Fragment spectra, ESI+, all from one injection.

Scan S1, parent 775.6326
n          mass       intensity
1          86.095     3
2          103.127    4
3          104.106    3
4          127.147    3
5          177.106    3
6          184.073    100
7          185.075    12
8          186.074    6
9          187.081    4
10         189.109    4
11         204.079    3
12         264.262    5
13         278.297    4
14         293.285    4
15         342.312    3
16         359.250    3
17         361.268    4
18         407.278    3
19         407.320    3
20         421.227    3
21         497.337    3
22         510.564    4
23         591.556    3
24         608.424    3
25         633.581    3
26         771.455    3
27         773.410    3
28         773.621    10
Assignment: C43H88N2O7P+; most likely C43H87N2O7P as [M+H]+. No structure assigned. Estimated probability 0.74. Eluted at 517 s.
Annotated peaks: 293.285 C20H37O+ | 510.564 C34H72NO+

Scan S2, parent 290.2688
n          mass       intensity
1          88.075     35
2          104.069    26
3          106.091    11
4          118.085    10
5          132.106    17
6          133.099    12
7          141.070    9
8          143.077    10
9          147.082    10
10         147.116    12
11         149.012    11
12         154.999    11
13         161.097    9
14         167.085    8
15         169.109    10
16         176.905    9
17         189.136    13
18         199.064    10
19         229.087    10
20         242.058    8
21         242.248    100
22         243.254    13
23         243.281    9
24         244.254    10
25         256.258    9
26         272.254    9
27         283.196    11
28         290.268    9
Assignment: The ion is C16H36NO3+. Eluted at 344 s.

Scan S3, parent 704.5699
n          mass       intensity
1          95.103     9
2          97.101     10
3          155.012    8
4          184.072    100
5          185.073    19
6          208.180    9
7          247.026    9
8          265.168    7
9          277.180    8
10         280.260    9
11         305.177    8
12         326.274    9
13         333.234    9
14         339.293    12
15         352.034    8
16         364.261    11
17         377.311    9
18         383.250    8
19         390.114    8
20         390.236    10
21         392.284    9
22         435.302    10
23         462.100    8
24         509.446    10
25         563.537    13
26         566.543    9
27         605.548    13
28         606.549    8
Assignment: A weak lead: SM 33:2;O2, C38H75N2O6P, [M+NH4]+. Estimated probability 0.58. Eluted at 490 s.
Annotated peaks: 97.101 C7H13+ | 208.180 C12H22N3+ | 265.168 C11H26N2O3P+ | 277.180 C17H25O3+ | 509.446 C27H62N2O4P+

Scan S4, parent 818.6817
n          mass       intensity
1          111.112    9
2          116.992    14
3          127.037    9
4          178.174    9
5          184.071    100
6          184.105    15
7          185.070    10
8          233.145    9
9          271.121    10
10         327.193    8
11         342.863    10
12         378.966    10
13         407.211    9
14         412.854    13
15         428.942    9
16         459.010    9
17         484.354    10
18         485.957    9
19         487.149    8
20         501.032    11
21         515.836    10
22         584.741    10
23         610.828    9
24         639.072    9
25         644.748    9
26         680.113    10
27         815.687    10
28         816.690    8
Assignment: Best ion formula, uncertain: C46H94N2O7P+. The selected precursor is its M+1 isotope peak. Eluted at 357 s.

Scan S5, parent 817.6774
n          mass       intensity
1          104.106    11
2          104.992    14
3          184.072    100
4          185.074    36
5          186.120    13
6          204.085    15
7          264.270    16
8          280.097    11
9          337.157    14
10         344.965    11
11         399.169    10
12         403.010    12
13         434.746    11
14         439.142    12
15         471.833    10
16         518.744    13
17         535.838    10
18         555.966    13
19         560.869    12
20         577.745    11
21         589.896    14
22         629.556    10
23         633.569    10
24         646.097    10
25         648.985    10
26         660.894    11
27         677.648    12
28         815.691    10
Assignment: Best ion formula, uncertain: C46H94N2O7P+. Eluted at 352 s.

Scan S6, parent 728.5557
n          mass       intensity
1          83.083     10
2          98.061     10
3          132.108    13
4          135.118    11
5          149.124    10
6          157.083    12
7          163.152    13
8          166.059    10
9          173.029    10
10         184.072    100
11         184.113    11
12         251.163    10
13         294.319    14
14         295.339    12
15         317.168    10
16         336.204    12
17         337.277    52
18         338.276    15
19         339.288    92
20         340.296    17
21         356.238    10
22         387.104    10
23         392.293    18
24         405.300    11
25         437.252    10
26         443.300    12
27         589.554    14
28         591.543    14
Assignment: Best ion formula, uncertain: C41H79NO7P+. Eluted at 494 s.

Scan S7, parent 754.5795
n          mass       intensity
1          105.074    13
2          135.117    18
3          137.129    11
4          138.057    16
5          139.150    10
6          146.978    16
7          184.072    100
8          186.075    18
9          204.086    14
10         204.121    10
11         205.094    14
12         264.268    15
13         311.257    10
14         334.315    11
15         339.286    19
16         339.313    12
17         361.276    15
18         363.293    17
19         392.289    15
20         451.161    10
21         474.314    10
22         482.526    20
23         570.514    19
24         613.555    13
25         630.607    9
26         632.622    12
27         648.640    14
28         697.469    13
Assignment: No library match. Formula: undetermined. Low-mass fragments fit 135.117 C10H15+. Eluted at 532 s.

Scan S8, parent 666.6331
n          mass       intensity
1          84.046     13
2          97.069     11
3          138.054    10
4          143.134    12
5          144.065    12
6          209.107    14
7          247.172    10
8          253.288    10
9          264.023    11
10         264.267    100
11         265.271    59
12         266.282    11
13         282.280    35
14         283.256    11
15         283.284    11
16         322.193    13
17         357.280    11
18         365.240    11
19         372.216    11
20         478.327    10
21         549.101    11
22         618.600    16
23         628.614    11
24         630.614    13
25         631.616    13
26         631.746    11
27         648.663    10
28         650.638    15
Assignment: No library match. Formula: undetermined. Losses from the precursor: 2 H2O to 630.614. Low-mass fragments fit 144.065 C6H10NO3+. Eluted at 533 s.

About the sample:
Organism or sample type: Homo sapiens sputum microbiota with fermented food microbes
Instrument: maXis
Treatment: co-culture with fermented food FF13
Material: cystic fibrosis sputum
Dataset: CF Sputum vs. Food
Repository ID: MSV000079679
